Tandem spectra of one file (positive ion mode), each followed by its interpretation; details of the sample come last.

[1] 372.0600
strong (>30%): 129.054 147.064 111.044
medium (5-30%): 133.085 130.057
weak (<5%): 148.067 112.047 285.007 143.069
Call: Formula candidates: C15H15N3NaO5S+ (score 0.11, explains 85%). Low-mass fragments fit 111.044 C6H7O2+. It comes off at 8.9 min.

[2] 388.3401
strong (>30%): 129.054 [C6H9O3+] 147.064 [C6H11O4+] 101.059 [C5H9O2+] 111.043 [C6H7O2+]
medium (5-30%): 71.086 [C5H11+] 57.070 [C4H9+ (*CCCC)] 89.059 92.045 130.057
weak (<5%): 143.069 [C7H11O3+] 133.085 148.067 149.022 55.055
Call: Likely Di(2-ethylhexyl) adipate, CCCCC(CC)COC(=O)CCCCC(=O)OCC(CC)CCCC (C22H42O4, [M+NH4]+). Likely class: Fatty Acyls. It comes off at 9.2 min.
Candidates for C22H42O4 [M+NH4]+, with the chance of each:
  0.77 Di(2-ethylhexyl) adipate, CCCCC(CC)COC(=O)CCCCC(=O)OCC(CC)CCCC
  0.23 not listed

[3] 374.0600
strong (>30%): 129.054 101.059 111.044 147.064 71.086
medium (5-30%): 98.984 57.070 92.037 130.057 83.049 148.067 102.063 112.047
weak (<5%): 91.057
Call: Formula candidates: C16H12N3O8+ (score 0.11, explains 67%). Low-mass fragments fit 129.054 C6H9O3+, 111.044 C6H7O2+, 101.059 C5H9O2+, 83.049 C5H7O+, 71.086 C5H11+, 57.070 C4H9+. It comes off at 9.4 min.

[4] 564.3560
strong (>30%): 89.060 [C4H9O2+] 133.085 [C6H13O3+]
medium (5-30%): 87.044 [C4H7O2+]
Call: Tentatively dodecaethylene glycol, OCCOCCOCCOCCOCCOCCOCCOCCOCCOCCOCCOCCO (C24H50O13, [M+NH4]+). Likely class: Organooxygen compounds. It comes off at 9.4 min.
Candidates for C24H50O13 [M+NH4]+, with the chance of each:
  0.66 dodecaethylene glycol, OCCOCCOCCOCCOCCOCCOCCOCCOCCOCCOCCOCCO
  0.34 not listed

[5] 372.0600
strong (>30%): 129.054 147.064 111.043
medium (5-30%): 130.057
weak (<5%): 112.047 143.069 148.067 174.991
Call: Formula candidates: C15H15N3NaO5S+ (score 0.12, explains 84%). Low-mass fragments fit 111.043 C6H7O2+. It comes off at 9.5 min.

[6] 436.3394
strong (>30%): 149.022 [C8H5O3+]
medium (5-30%): 71.086 [C5H11+] 57.070 [C4H9+] 150.026
weak (<5%): 92.044 167.033 [C8H7O4+] 101.059 [C5H9O2+] 281.195 331.755
Call: Ion C26H46NO4+, likely [M+NH4]+ of C26H42O4; structure open. Likely class: Benzene and substituted derivatives. It comes off at 9.6 min.
Candidates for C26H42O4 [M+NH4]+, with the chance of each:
  0.11 Dinonyl phthalate, CCCCCCCCCOC(=O)c1ccccc1C(=O)OCCCCCCCCC
  0.05 Octyl decyl phthalate, CCCCCCCCCCOC(=O)c1ccccc1C(=O)OCCCCCCCC
  0.04 1-O-heptyl 2-O-undecyl benzene-1,2-dicarboxylate, CCCCCCCCCCCOC(=O)c1ccccc1C(=O)OCCCCCCC
  0.03 bis(2-ethylheptyl) benzene-1,2-dicarboxylate, CCCCCC(CC)COC(=O)c1ccccc1C(=O)OCC(CC)CCCCC
  0.77 not listed

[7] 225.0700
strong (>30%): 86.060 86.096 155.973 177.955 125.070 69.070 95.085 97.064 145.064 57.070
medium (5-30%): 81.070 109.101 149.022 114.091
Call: Low-mass fragments fit 125.070 C6H9N2O+, 109.101 C8H13+, 97.064 C6H9O+, 95.085 C7H11+, 86.060 C4H8NO+, 81.070 C6H9+, 69.070 C5H9+, 57.070 C4H9+. It comes off at 9.7 min.

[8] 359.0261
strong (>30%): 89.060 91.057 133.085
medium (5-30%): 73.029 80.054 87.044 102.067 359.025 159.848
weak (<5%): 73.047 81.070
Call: Low-mass fragments fit 133.085 C6H13O3+, 89.060 C4H9O2+, 87.044 C4H7O2+, 73.029 C3H5O2+. Often a marker: 133.085 (polyethylene glycol unit), 89.060 (polyethylene glycol unit); isomers are possible. It comes off at 9.7 min.

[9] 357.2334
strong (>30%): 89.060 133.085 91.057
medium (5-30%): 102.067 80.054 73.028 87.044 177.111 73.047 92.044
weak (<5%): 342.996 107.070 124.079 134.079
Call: Low-mass fragments fit 89.060 C4H9O2+, 87.044 C4H7O2+, 73.028 C3H5O2+. Often a marker: 89.060 (polyethylene glycol unit); isomers are possible. It comes off at 9.7 min.

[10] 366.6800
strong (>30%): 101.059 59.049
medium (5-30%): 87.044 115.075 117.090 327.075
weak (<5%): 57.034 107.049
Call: Low-mass fragments fit 117.090 C6H13O2+, 115.075 C6H11O2+, 101.059 C5H9O2+, 87.044 C4H7O2+, 59.049 C3H7O+. It comes off at 9.7 min.

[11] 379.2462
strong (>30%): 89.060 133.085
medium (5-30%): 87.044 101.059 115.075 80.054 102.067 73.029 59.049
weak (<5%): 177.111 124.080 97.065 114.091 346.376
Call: Formula candidates: C22H35O5+ (score 0.66, explains 72%). If right, neutral C22H34O5, [M+H]+. If C22H35O5+: fragment formulas: 115.075 C6H11O2+, 101.059 C5H9O2+, 87.044 C4H7O2+, 73.029 C3H5O2+, 59.049 C3H7O+. It comes off at 9.8 min.

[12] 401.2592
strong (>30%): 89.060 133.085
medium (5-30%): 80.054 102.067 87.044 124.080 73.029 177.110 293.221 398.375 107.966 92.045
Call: Low-mass fragments fit 89.060 C4H9O2+, 87.044 C4H7O2+. Often a marker: 89.060 (polyethylene glycol unit); isomers are possible. It comes off at 9.8 min.

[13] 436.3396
strong (>30%): 149.022 [C8H5O3+]
medium (5-30%): 71.086 [C5H11+] 57.070 [C4H9+] 101.059 [C5H9O2+]
weak (<5%): 150.025 85.101 [C6H13+] 117.072 167.033 192.121 266.130 93.036 385.859
Call: Ion C26H46NO4+, likely [M+NH4]+ of C26H42O4; structure open. Likely class: Benzene and substituted derivatives. It comes off at 10.1 min.
Candidates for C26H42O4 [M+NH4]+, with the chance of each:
  0.11 Dinonyl phthalate, CCCCCCCCCOC(=O)c1ccccc1C(=O)OCCCCCCCCC
  0.05 Octyl decyl phthalate, CCCCCCCCCCOC(=O)c1ccccc1C(=O)OCCCCCCCC
  0.04 1-O-heptyl 2-O-undecyl benzene-1,2-dicarboxylate, CCCCCCCCCCCOC(=O)c1ccccc1C(=O)OCCCCCCC
  0.03 bis(2-ethylheptyl) benzene-1,2-dicarboxylate, CCCCCC(CC)COC(=O)c1ccccc1C(=O)OCC(CC)CCCCC
  0.77 not listed

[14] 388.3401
strong (>30%): 129.054 [C6H9O3+] 147.064 [C6H11O4+] 101.059 [C5H9O2+] 111.043 [C6H7O2+]
medium (5-30%): 71.086 [C5H11+] 57.070 [C4H9+ (*CCCC)] 149.022 148.067 89.060
weak (<5%): 55.055 [C4H7+] 130.057 91.057 82.020 83.049
Call: Likely Di(2-ethylhexyl) adipate, CCCCC(CC)COC(=O)CCCCC(=O)OCC(CC)CCCC (C22H42O4, [M+NH4]+). Likely class: Fatty Acyls. It comes off at 10.5 min.
Candidates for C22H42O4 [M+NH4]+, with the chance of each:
  0.77 Di(2-ethylhexyl) adipate, CCCCC(CC)COC(=O)CCCCC(=O)OCC(CC)CCCC
  0.23 not listed

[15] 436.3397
strong (>30%): 149.022 [C8H5O3+]
medium (5-30%): 71.086 [C5H11+] 57.070 [C4H9+] 150.025 101.059 [C5H9O2+]
weak (<5%): 167.032 [C8H7O4+] 315.684
Call: Ion C26H46NO4+, likely [M+NH4]+ of C26H42O4; structure open. Likely class: Benzene and substituted derivatives. It comes off at 10.8 min.
Candidates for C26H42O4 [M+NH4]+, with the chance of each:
  0.11 Dinonyl phthalate, CCCCCCCCCOC(=O)c1ccccc1C(=O)OCCCCCCCCC
  0.05 Octyl decyl phthalate, CCCCCCCCCCOC(=O)c1ccccc1C(=O)OCCCCCCCC
  0.04 1-O-heptyl 2-O-undecyl benzene-1,2-dicarboxylate, CCCCCCCCCCCOC(=O)c1ccccc1C(=O)OCCCCCCC
  0.03 bis(2-ethylheptyl) benzene-1,2-dicarboxylate, CCCCCC(CC)COC(=O)c1ccccc1C(=O)OCC(CC)CCCCC
  0.77 not listed

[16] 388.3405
strong (>30%): 129.054 [C6H9O3+] 147.064 [C6H11O4+] 101.059 [C5H9O2+] 111.044 [C6H7O2+] 71.086 [C5H11+]
medium (5-30%): 57.070 [C4H9+ (*CCCC)] 89.060 92.036 149.023 130.057
weak (<5%): 83.049 [C5H7O+] 246.785 135.852 233.863
Call: Likely Di(2-ethylhexyl) adipate, CCCCC(CC)COC(=O)CCCCC(=O)OCC(CC)CCCC (C22H42O4, [M+NH4]+). Likely class: Fatty Acyls. It comes off at 11.1 min.
Candidates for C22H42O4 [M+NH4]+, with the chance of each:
  0.77 Di(2-ethylhexyl) adipate, CCCCC(CC)COC(=O)CCCCC(=O)OCC(CC)CCCC
  0.23 not listed

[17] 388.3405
strong (>30%): 129.054 [C6H9O3+] 147.064 [C6H11O4+] 101.059 [C5H9O2+] 111.043 [C6H7O2+] 71.086 [C5H11+] 57.070 [C4H9+ (*CCCC)]
medium (5-30%): 92.036 89.060 149.022 130.057
weak (<5%): 133.085 221.911 305.314 112.841
Call: Likely Di(2-ethylhexyl) adipate, CCCCC(CC)COC(=O)CCCCC(=O)OCC(CC)CCCC (C22H42O4, [M+NH4]+). Likely class: Fatty Acyls. It comes off at 11.4 min.
Candidates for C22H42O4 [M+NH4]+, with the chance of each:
  0.77 Di(2-ethylhexyl) adipate, CCCCC(CC)COC(=O)CCCCC(=O)OCC(CC)CCCC
  0.23 not listed

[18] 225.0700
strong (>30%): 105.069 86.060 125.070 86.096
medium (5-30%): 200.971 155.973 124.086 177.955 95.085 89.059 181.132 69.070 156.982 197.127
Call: Low-mass fragments fit 125.070 C6H9N2O+, 105.069 C8H9+, 95.085 C7H11+, 86.060 C4H8NO+, 69.070 C5H9+. It comes off at 11.5 min.

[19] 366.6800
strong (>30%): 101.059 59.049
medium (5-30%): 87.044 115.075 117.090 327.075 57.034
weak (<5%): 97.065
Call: Low-mass fragments fit 117.090 C6H13O2+, 115.075 C6H11O2+, 101.059 C5H9O2+, 87.044 C4H7O2+, 59.049 C3H7O+, 57.034 C3H5O+. It comes off at 11.5 min.

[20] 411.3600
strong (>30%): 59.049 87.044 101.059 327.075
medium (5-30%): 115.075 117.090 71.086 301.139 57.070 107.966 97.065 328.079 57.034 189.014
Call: Low-mass fragments fit 117.090 C6H13O2+, 115.075 C6H11O2+, 101.059 C5H9O2+, 97.065 C6H9O+, 87.044 C4H7O2+, 71.086 C5H11+, 59.049 C3H7O+, 57.070 C4H9+, 57.034 C3H5O+. It comes off at 11.5 min.

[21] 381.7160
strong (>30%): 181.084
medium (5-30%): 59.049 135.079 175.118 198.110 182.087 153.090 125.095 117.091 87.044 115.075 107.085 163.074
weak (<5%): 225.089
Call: Low-mass fragments fit 117.091 C6H13O2+, 107.085 C8H11+, 87.044 C4H7O2+, 59.049 C3H7O+. It comes off at 11.6 min.

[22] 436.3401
strong (>30%): 149.022 [C8H5O3+]
medium (5-30%): 101.059 [C5H9O2+] 71.086 [C5H11+] 57.070 [C4H9+] 150.025 115.076 [C6H11O2+]
weak (<5%): 64.027 200.763 79.037 163.869 67.055
Call: Likely Diisononyl phthalate, CC(C)CCCCCCOC(=O)c1ccccc1C(=O)OCCCCCCC(C)C or a close isomer (C26H42O4, [M+NH4]+). Likely class: Benzene and substituted derivatives. It comes off at 11.8 min.
Candidates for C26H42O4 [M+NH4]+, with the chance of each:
  0.39 Diisononyl phthalate, CC(C)CCCCCCOC(=O)c1ccccc1C(=O)OCCCCCCC(C)C
  0.06 Bis(3,5,5-trimethylhexyl) phthalate, CC(CCOC(=O)c1ccccc1C(=O)OCCC(C)CC(C)(C)C)CC(C)(C)C
  0.04 Dinonyl phthalate, CCCCCCCCCOC(=O)c1ccccc1C(=O)OCCCCCCCCC
  0.51 not listed

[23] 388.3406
strong (>30%): 129.054 [C6H9O3+] 147.064 [C6H11O4+] 101.059 [C5H9O2+] 111.043 [C6H7O2+] 71.086 [C5H11+]
medium (5-30%): 57.070 [C4H9+ (*CCCC)] 89.059 107.967
weak (<5%): 149.021 130.057 210.200 265.329
Call: Likely Di(2-ethylhexyl) adipate, CCCCC(CC)COC(=O)CCCCC(=O)OCC(CC)CCCC (C22H42O4, [M+NH4]+). Likely class: Fatty Acyls. It comes off at 12.0 min.
Candidates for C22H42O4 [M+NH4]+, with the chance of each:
  0.78 Di(2-ethylhexyl) adipate, CCCCC(CC)COC(=O)CCCCC(=O)OCC(CC)CCCC
  0.22 not listed

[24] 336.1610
strong (>30%): 101.059 [C5H9O2+] 87.044 [C4H7O2+] 59.050 [C3H7O+] 235.040 [C12H11O3S+] 291.102 [C16H19O3S+ (C2H7N lost)] 144.010 [C5H6NO2S+] 336.159 [C18H26NO3S+ (precursor)]
medium (5-30%): 234.056 115.075 [C6H11O2+] 107.967 57.070 [C4H9+] 317.339 172.041 [C7H10NO2S+] 112.038 [C5H6NO2+]
Call: Ion formula probably C18H26NO3S+. It comes off at 12.0 min.

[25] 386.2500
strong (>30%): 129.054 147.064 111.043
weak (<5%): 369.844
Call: Formula candidates: C20H36NO6+ (score 0.40, explains 83%). Low-mass fragments fit 111.043 C6H7O2+. It comes off at 12.4 min.

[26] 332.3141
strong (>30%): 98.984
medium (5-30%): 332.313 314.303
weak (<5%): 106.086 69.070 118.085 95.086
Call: The ion is C19H42NO3+. Some main peaks are unassigned, so the spectrum may be mixed. It comes off at 12.4 min.

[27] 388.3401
strong (>30%): 129.054 [C6H9O3+] 147.064 [C6H11O4+] 101.059 [C5H9O2+] 111.043 [C6H7O2+]
medium (5-30%): 71.086 [C5H11+] 57.070 [C4H9+ (*CCCC)] 89.060 149.022 147.025
weak (<5%): 130.057 69.070 180.113 180.816 107.966
Call: Likely Di(2-ethylhexyl) adipate, CCCCC(CC)COC(=O)CCCCC(=O)OCC(CC)CCCC (C22H42O4, [M+NH4]+). Likely class: Fatty Acyls. It comes off at 12.7 min.
Candidates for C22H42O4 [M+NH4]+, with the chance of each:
  0.77 Di(2-ethylhexyl) adipate, CCCCC(CC)COC(=O)CCCCC(=O)OCC(CC)CCCC
  0.23 not listed

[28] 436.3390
strong (>30%): 149.022 [C8H5O3+] 71.086 [C5H11+]
medium (5-30%): 57.070 [C4H9+] 117.073 101.059 [C5H9O2+] 92.037 150.025 312.127 297.820 93.036
Call: Likely Diisononyl phthalate, CC(C)CCCCCCOC(=O)c1ccccc1C(=O)OCCCCCCC(C)C or a close isomer (C26H42O4, [M+NH4]+). Likely class: Benzene and substituted derivatives. It comes off at 13.0 min.
Candidates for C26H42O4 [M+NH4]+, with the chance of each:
  0.39 Diisononyl phthalate, CC(C)CCCCCCOC(=O)c1ccccc1C(=O)OCCCCCCC(C)C
  0.06 Bis(3,5,5-trimethylhexyl) phthalate, CC(CCOC(=O)c1ccccc1C(=O)OCCC(C)CC(C)(C)C)CC(C)(C)C
  0.04 Dinonyl phthalate, CCCCCCCCCOC(=O)c1ccccc1C(=O)OCCCCCCCCC
  0.51 not listed

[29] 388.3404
strong (>30%): 129.054 [C6H9O3+] 147.064 [C6H11O4+] 111.044 [C6H7O2+] 101.059 [C5H9O2+] 71.086 [C5H11+]
medium (5-30%): 57.070 [C4H9+ (*CCCC)] 89.059 92.044 149.022
weak (<5%): 130.056 133.085 107.966 61.052 155.981
Call: Likely Di(2-ethylhexyl) adipate, CCCCC(CC)COC(=O)CCCCC(=O)OCC(CC)CCCC (C22H42O4, [M+NH4]+). Likely class: Fatty Acyls. It comes off at 13.1 min.
Candidates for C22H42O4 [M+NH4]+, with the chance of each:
  0.77 Di(2-ethylhexyl) adipate, CCCCC(CC)COC(=O)CCCCC(=O)OCC(CC)CCCC
  0.23 not listed

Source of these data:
Sample origin: Theonella swinhoei
MS platform: Q Exactive
Sample metadata: strain: yellow chemotype
Study: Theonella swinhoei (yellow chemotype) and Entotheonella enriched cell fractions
